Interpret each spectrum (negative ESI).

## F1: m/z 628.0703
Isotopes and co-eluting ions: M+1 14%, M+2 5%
78.9587 100 (O3P-), 82.9560 4, 96.0373 5, 96.9693 53 (H2O4P-), 111.0197 69 (C4H3N2O2-), 150.0419 8 (C5H4N5O-), 158.9251 12, 165.0322 4, 174.9803 8, 179.9318 5, 192.9905 15 (C5H6O6P-), 211.0010 44 (C5H8O7P-), 258.1170 4, 272.9567 5, 322.0446 11, 323.0260 5 (C11H7N4O8-), 323.0700 5, 522.1317 5, 530.0927 8 (C18H21N5O12P- (loss of H3PO4)), 628.0660 11 (precursor)
Assignment: Likely formula C18H25N5O16P2 ([M-H]-, ion C18H24N5O16P2-). Class: Pyrimidine nucleotides. Observed at 5.0 min. Collision energy 35.
Ranked candidates for C18H25N5O16P2 [M-H]-: Nc1ccn(C2OC(COP(=O)(O)O)C(OP(=O)(O)OCC3OC(n4ccc(=O)[nH]c4=O)C(O)C3O)C2O)c(=O)n1: 27%; Nc1ccn(C2OC(COP(=O)(O)OC3C(COP(=O)(O)O)OC(n4ccc(=O)[nH]c4=O)C3O)C(O)C2O)c(=O)n1: 19%; not listed: 54%

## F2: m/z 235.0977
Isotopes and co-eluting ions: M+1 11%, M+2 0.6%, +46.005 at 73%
73.0292 100 (C3H5O2- (loss of C10H10O2)), 101.9406 25, 102.9487 6, 145.9306 9, 191.1075 6 (C12H15O2- (loss of CO2))
Assignment: [M-H]- of C13H16O4; a weak lead is Ibuprofen carboxy acid, CC(Cc1ccc(C(C)C(=O)O)cc1)C(=O)O or something close to it. Observed at 8.8 min. Collision energy 35.
Ranked candidates for C13H16O4 [M-H]-: Ibuprofen carboxy acid, CC(Cc1ccc(C(C)C(=O)O)cc1)C(=O)O: 35%; not listed: 65%

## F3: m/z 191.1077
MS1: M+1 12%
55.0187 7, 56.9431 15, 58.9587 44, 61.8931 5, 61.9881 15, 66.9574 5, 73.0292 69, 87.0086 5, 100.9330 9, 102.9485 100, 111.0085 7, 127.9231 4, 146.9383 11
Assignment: Ion formula probably C12H15O2-. Much of the strong signal is not assigned to this ion. Observed at 8.8 min. Collision energy 35.

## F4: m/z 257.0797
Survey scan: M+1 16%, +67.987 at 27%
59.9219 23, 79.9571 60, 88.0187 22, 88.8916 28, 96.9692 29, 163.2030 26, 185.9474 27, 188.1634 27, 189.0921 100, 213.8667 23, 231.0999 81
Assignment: The ion is C13H14NaO4-. Another ion of the same compound would help confirm this. Much of the strong signal is not assigned to this ion. Observed at 8.8 min. Collision energy 35.

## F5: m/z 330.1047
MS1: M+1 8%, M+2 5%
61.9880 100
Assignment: Ranked ion formulas (unconfirmed): C10H20NO11- 0.39; C13H21N3O3PS- 0.10. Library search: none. Observed at 8.9 min. Collision energy 35.

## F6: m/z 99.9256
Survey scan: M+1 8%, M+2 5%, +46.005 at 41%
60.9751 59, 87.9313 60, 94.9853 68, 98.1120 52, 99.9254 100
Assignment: Reads as inorganic or metal-containing ion. Observed at 9.0 min. Collision energy 35.

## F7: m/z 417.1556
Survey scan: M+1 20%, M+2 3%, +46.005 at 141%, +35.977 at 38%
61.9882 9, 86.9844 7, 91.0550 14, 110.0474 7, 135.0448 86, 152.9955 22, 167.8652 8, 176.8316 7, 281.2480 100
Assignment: Ion formula probably C22H25O8-. Much of the strong signal is not assigned to this ion. Observed at 9.2 min. Collision energy 35.

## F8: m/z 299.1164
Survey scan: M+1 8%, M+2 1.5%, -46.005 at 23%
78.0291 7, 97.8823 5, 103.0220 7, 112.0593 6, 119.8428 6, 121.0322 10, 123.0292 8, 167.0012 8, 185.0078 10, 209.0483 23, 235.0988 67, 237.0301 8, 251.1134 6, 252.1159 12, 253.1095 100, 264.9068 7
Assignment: Losses from the precursor: CH2O2 to 253.1095, CH2O2 + H2O to 235.0988. Formula: undetermined. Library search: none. Observed at 9.5 min. Collision energy 35.

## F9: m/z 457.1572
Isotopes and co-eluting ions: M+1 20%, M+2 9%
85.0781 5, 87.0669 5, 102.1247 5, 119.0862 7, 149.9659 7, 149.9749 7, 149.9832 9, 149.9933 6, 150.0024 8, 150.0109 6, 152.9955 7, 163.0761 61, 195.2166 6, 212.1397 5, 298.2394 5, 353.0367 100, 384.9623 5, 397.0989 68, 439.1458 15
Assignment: Losses from the precursor: H2O to 439.1458. Formula: undetermined. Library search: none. Observed at 10.0 min. Collision energy 35.

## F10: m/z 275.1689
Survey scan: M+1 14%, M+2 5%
79.9570 100, 80.9648 13 (HO3S- (loss of C14H26)), 119.9883 5, 275.1683 47 (precursor)
Assignment: [M-H]- of C14H28O3S; a weak lead is tetradec-1-ene-1-sulfonic acid, CCCCCCCCCCCCC=CS(=O)(=O)O or something close to it. Class: Organic sulfonic acids and derivatives. This scan alone may not settle the call. Observed at 10.8 min. Collision energy 35.
Ranked candidates for C14H28O3S [M-H]-: tetradec-1-ene-1-sulfonic acid, CCCCCCCCCCCCC=CS(=O)(=O)O: 40%; not listed: 60%

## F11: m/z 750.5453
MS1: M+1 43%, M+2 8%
59.0135 8 (C2H3O2-), 78.9588 42 (O3P-), 140.0115 13 (C2H7NO4P-), 168.0431 5 (C4H11NO4P-), 196.0378 8 (C5H11NO5P-), 227.2012 20 (C14H27O2-), 255.2327 21 (C16H31O2-), 259.2429 13 (C19H31-), 267.2696 6 (C18H35O-), 303.2328 100 (C20H31O2-), 305.2479 5 (C20H33O2-), 331.2643 58 (C22H35O2-), 436.2827 5 (C21H43NO6P-), 464.3142 9 (C23H47NO6P-), 750.5444 11 (precursor)
Assignment: Likely formula C43H78NO7P ([M-H]-, ion C43H77NO7P-). Class: Glycerophospholipids. Observed at 11.1 min. Collision energy 35.

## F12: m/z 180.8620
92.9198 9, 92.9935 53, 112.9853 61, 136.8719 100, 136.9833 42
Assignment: Reads as inorganic or metal-containing ion. The spectrum may be mixed. Observed at 12.0 min. Collision energy 35.

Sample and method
Source: Homo sapiens
Mass spectrometer: Thermo Fusion Tribrid Orbitrap
Preparation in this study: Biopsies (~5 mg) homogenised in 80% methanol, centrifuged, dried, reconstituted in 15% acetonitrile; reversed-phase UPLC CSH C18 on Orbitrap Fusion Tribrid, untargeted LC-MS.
Run details: treatment: after FMT-AID; material: colon biopsy; clinical group: ulcerative colitis; factor: Post-FMT; chromatography: Reversed phase; ACQUITY UPLC CSH C18 (100 x 1 mm, 1.7 um)
Project: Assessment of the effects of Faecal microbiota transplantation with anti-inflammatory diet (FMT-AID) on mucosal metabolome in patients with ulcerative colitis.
